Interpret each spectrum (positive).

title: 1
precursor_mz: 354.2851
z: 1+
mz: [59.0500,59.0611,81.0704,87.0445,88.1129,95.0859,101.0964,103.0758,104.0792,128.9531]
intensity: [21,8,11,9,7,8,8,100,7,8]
label: ["C3H7O+",null,"C6H9+","C4H7O2+",null,"C7H11+","C6H13O+","C5H11O2+",null,null]
Call: Ion C17H40NO6+, likely [M+NH4]+ of C17H36O6; structure open. A better scan would help confirm this. Estimated probability 0.88. Observed at 394 s. CE 30.
Chance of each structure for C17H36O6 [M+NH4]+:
0.38 CCCCOCCOCCOCOCCOCCOCCCC
0.62 something else

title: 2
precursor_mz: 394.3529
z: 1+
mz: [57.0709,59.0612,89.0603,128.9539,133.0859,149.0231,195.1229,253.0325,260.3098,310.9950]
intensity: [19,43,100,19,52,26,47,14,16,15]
label: ["C4H9+",null,null,null,null,null,"C8H19O5+ loss of C13H29N",null,null,null]
Call: Tentative composition C21H48NO5+. This spectrum alone may not be enough to confirm it. Estimated probability 0.59. Observed at 395 s. CE 30.

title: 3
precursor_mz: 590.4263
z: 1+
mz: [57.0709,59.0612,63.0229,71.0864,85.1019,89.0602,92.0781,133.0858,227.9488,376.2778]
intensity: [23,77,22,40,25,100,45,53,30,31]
label: ["C4H9+",null,"C5H3+","C5H11+","C6H13+",null,null,null,null,null]
Call: Tentative composition C31H60NO9+. Estimated probability 0.63. Observed at 396 s. CE 30.
Chance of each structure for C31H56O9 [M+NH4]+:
0.29 CCCCCCCCCc1ccc(OCCOCCOCCOCCOCCOCCOCCOCCO)cc1
0.71 something else

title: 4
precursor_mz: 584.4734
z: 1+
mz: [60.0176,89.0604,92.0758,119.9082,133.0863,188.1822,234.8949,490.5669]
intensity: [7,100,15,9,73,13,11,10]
label: [null,"C4H9O2+",null,null,"C6H13O3+",null,null,null]
Call: [M+NH4]+ of C30H62O9; a weak lead is CCCCCCCCCCCCCCOCCOCCOCCOCCOCCOCCOCCOCCO or something close to it. Likely class: Organooxygen compounds. A better scan would help confirm this. Estimated probability 0.55. Observed at 396 s. CE 30.
Chance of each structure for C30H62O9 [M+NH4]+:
0.55 CCCCCCCCCCCCCCOCCOCCOCCOCCOCCOCCOCCOCCO
0.45 something else

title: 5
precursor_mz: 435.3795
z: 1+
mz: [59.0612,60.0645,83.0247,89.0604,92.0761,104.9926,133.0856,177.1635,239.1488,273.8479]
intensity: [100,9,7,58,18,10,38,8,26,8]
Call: Fragments with one fitting formula: 89.0604 C4H9O2+, 83.0247 C3H3N2O+. Possible markers: 89.0604 (polyethylene glycol unit). Observed at 396 s. CE 30.

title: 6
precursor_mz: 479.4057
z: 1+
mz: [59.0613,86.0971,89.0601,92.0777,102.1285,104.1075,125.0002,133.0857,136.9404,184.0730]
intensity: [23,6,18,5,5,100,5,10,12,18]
label: ["C2H7N2+","C5H12N+",null,null,"C6H16N+","C5H14NO+",null,null,null,"C9H12O4+•"]
Call: Tentative composition C25H55N2O6+. This ion alone may not settle the call. Estimated probability 0.52. Observed at 396 s. CE 30.

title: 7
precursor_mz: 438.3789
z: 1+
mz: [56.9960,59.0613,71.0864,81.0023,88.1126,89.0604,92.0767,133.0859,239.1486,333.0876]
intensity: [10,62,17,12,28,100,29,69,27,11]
label: [null,null,"C5H11+",null,null,null,null,null,null,null]
Call: Tentative composition C23H52NO6+. Estimated probability 0.66. Observed at 398 s. CE 30.

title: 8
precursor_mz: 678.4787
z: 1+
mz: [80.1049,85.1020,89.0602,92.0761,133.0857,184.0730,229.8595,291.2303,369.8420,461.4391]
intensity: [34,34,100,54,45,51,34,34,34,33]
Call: Fragments with one fitting formula: 89.0602 C4H9O2+, 85.1020 C6H13+. Possible markers: 89.0602 (polyethylene glycol unit). Observed at 398 s. CE 30.

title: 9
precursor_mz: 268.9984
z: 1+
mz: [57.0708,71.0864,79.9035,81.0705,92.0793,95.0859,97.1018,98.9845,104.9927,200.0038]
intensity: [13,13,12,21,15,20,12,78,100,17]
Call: Probably not a sample metabolite as such: salt cluster ion, C6H9O6Na4+. A better scan would help confirm this. Estimated probability 0.95. Observed at 399 s. CE 30.

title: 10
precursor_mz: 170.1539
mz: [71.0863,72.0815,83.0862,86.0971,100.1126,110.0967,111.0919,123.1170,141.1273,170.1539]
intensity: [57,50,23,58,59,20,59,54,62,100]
label: ["C5H11+ loss of C5H9NO","C4H10N+ loss of C6H10O","C6H11+ loss of C4H9NO","C5H12N+ loss of C5H8O","C6H14N+ loss of C4H6O","C7H12N+ loss of C3H8O",null,"C9H15+ loss of CH5NO","C9H17O+ loss of CH3N","C10H20NO+ precursor"]
Call: Ion C10H20NO+, likely [M+H]+ of C10H19NO; structure open. Estimated probability 0.84. Observed at 400 s. CE 30.

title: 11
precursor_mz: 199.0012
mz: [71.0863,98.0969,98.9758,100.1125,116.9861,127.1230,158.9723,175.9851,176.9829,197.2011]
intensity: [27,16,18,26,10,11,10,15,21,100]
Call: Unassigned. The spectrum may be mixed. Observed at 400 s. CE 30.

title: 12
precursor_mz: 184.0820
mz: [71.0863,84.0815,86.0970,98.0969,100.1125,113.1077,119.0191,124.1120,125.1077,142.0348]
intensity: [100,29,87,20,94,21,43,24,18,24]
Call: Fragments with one fitting formula: 113.1077 C6H13N2+. The spectrum may be mixed. Observed at 400 s. CE 30.

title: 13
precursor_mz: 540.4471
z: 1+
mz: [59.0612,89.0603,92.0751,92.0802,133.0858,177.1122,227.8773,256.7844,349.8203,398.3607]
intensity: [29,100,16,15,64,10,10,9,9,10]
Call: [M+NH4]+ of C28H58O8; a weak lead is CCCCCCCCCCCCCCOCCOCCOCCOCCOCCOCCOCCO or something close to it. Likely class: Organooxygen compounds. A better scan would help confirm this. Estimated probability 0.53. Observed at 401 s. CE 30.
Chance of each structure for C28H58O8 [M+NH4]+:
0.53 CCCCCCCCCCCCCCOCCOCCOCCOCCOCCOCCOCCO
0.47 something else

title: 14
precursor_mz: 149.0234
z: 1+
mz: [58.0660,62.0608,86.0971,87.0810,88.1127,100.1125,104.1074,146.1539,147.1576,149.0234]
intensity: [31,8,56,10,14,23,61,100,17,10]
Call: Not annotated. Observed at 401 s. CE 30.

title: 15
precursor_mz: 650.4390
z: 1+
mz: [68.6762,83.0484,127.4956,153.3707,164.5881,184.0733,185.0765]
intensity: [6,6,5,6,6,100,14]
label: [null,null,null,null,null,"C5H15NO4P+",null]
Call: A weak lead: PC 25:1;O, C33H64NO9P, [M+H]+. Estimated probability 0.68. Observed at 402 s. CE 30.

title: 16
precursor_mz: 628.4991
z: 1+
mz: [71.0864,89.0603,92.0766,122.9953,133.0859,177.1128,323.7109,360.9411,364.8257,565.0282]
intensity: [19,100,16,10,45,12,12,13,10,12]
label: ["C5H11+","C4H9O2+",null,null,"C6H13O3+","C8H17O4+",null,null,null,null]
Call: [M+NH4]+ of C32H66O10; a weak lead is CCCCCCCCCCCCCCOCCOCCOCCOCCOCCOCCOCCOCCOCCO or something close to it. Estimated probability 0.61. Observed at 403 s. CE 30.
Chance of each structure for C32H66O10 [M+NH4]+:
0.61 CCCCCCCCCCCCCCOCCOCCOCCOCCOCCOCCOCCOCCOCCO
0.39 something else

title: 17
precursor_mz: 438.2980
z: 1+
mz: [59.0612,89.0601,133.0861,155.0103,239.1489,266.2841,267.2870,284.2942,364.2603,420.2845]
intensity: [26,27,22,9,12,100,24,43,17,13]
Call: Ion formula C21H45NO6P+; adduct and structure open. A better scan would help confirm this. Observed at 403 s. CE 30.

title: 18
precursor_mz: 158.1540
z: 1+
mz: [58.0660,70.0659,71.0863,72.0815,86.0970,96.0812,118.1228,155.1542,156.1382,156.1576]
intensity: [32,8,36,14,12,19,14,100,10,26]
label: ["C3H8N+ loss of C6H12O","C4H8N+ loss of C5H12O","C5H11+ loss of C4H9NO","C4H10N+ loss of C5H10O","C5H12N+ loss of C4H8O","C6H10N+ loss of C3H10O","C6H16NO+ loss of C3H4",null,null,null]
Call: Ion C9H20NO+, likely [M+H]+ of C9H19NO; structure open. Estimated probability 0.76. The spectrum may be mixed. Observed at 403 s. CE 30.

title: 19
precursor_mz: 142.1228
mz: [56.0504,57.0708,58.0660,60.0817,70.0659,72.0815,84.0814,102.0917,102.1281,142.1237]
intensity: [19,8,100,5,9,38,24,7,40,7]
label: ["C3H6N+ loss of C5H10O","C4H9+ loss of C4H7NO","C3H8N+ loss of C5H8O","C3H10N+ loss of C5H6O","C4H8N+ loss of C4H8O","C4H10N+ loss of C4H6O","C5H10N+ loss of C3H6O","C5H12NO+ loss of C3H4",null,"C8H16NO+ precursor"]
Call: Ion C8H16NO+, likely [M+H]+ of C8H15NO; structure open. Estimated probability 0.80. The spectrum may be mixed. Observed at 404 s. CE 30.

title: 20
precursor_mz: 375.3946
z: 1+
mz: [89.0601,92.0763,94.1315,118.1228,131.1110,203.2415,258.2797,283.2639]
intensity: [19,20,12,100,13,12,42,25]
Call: Fragments with one fitting formula: 118.1228 C6H16NO+, 89.0601 C4H9O2+. Possible markers: 89.0601 (polyethylene glycol unit). Observed at 405 s. CE 30.

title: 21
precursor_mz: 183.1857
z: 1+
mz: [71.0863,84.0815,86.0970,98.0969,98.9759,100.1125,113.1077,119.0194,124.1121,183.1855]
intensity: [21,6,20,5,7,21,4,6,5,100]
label: ["C5H11+ loss of C6H12N2","C5H10N+ loss of C6H13N","C5H12N+ loss of C6H11N","C6H12N+ loss of C5H11N",null,"C6H14N+ loss of C5H9N","C6H13N2+ loss of C5H10",null,"C8H14N+ loss of C3H9N","C11H23N2+ precursor"]
Call: Ion C11H23N2+, likely [M+H]+ of C11H22N2; structure open. Estimated probability 0.82. Observed at 407 s. CE 30.

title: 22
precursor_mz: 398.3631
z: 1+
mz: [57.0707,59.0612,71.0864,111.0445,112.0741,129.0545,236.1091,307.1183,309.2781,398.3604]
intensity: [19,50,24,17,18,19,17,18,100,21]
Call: Tentative composition C24H48NO3+. A better scan would help confirm this. Observed at 407 s. CE 30.

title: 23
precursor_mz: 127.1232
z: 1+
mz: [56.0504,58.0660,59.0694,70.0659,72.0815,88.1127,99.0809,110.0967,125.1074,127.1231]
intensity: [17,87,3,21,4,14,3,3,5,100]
label: ["C3H6N+ loss of C4H9N","C3H8N+ loss of C4H7N",null,"C4H8N+ loss of C3H7N","C4H10N+ loss of C3H5N","C5H14N+ loss of C2HN",null,null,null,"C7H15N2+ precursor"]
Call: Ion C7H15N2+, likely [M+H]+ of C7H14N2; structure open. Estimated probability 0.71. Observed at 408 s. CE 30.

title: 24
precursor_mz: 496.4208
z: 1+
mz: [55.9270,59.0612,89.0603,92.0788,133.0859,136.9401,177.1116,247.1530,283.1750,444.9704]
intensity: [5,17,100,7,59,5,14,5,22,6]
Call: Tentative composition C26H58NO7+. This spectrum alone may not be enough to confirm it. Estimated probability 0.82. Observed at 409 s. CE 30.
Chance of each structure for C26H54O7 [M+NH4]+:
0.27 3,6,9,12,15,18-Hexaoxadotriacontan-1-ol, CCCCCCCCCCCCCCOCCOCCOCCOCCOCCOCCO
0.73 something else

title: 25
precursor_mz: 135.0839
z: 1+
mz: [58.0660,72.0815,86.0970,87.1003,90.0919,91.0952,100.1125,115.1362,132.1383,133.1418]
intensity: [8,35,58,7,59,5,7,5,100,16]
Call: Fragments with one fitting formula: 72.0815 C4H10N+. Observed at 409 s. CE 30.

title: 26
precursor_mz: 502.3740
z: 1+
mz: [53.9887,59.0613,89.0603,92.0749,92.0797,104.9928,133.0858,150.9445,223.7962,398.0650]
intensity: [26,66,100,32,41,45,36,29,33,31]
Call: Tentative composition C27H52NO7+. Some main peaks are unassigned, so the spectrum may be mixed. Observed at 410 s. CE 30.

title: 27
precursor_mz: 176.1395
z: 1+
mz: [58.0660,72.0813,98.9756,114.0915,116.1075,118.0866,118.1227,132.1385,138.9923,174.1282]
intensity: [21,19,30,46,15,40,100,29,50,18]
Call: Fragments with one fitting formula: 132.1385 C7H18NO+, 118.1227 C6H16NO+, 118.0866 C5H12NO2+, 116.1075 C6H14NO+, 114.0915 C6H12NO+, 72.0813 C4H10N+. Observed at 411 s. CE 30.

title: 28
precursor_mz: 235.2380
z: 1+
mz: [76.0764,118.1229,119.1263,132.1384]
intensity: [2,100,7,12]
label: [null,"C6H16NO+ loss of C6H15NO",null,"C7H18NO+ loss of C5H13NO"]
Call: Tentative composition C12H31N2O2+. This spectrum alone may not be enough to confirm it. Estimated probability 0.67. Observed at 414 s. CE 30.

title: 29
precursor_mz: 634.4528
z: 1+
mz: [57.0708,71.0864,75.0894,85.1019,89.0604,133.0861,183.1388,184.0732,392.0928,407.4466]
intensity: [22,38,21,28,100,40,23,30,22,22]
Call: Fragments with one fitting formula: 133.0861 C6H13O3+, 89.0604 C4H9O2+, 85.1019 C6H13+. Possible markers: 133.0861 (polyethylene glycol unit), 89.0604 (polyethylene glycol unit). Observed at 414 s. CE 30.

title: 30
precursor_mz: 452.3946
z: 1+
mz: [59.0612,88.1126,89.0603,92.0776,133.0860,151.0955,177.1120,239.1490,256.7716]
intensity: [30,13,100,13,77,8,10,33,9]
label: [null,null,null,null,null,null,null,"C10H23O6+",null]
Call: Likely CCCCCCCCCCCCCCOCCOCCOCCOCCOCCO or a close isomer (C24H50O6, [M+NH4]+). Estimated probability 0.72. Observed at 416 s. CE 30.
Chance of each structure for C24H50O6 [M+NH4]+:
0.72 CCCCCCCCCCCCCCOCCOCCOCCOCCOCCO
0.28 something else

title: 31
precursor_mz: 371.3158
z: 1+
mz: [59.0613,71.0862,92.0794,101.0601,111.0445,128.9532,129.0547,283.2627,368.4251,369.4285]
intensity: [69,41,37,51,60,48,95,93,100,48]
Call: Ion formula C22H43O4+; adduct and structure open. A better scan would help confirm this. Some main peaks are unassigned, so the spectrum may be mixed. Observed at 416 s. CE 30.

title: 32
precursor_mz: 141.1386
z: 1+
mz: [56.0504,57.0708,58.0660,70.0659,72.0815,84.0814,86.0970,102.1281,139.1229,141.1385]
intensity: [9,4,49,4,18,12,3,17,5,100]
label: ["C3H6N+ loss of C5H11N","C4H9+ loss of C4H8N2","C3H8N+ loss of C5H9N","C4H8N+ loss of C4H9N","C4H10N+ loss of C4H7N","C5H10N+ loss of C3H7N","C5H12N+ loss of C3H5N","C6H16N+ loss of C2HN",null,"C8H17N2+ precursor"]
Call: Ion C8H17N2+, likely [M+H]+ of C8H16N2; structure open. Estimated probability 0.72. Observed at 417 s. CE 30.

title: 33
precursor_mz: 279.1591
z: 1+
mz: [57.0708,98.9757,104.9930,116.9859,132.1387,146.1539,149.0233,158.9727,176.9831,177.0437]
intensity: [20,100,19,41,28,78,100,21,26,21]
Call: [M+H]+ of C16H22O4; a weak lead is Dibutyl phthalate, CCCCOC(=O)c1ccccc1C(=O)OCCCC or something close to it. Some main peaks are unassigned, so the spectrum may be mixed. Observed at 418 s. CE 30.

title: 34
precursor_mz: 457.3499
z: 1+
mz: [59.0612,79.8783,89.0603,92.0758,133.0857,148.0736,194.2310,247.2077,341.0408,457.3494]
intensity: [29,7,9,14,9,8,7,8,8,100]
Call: Ion formula C24H50NaO6+; adduct and structure open. This ion alone may not settle the call. Observed at 418 s. CE 30.

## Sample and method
Sample origin: Homo sapiens
Instrument: Thermo Q Exactive Orbitrap
Strain: THP1
Genotype: IFITM3 overexpression
Material: cultured cells
Run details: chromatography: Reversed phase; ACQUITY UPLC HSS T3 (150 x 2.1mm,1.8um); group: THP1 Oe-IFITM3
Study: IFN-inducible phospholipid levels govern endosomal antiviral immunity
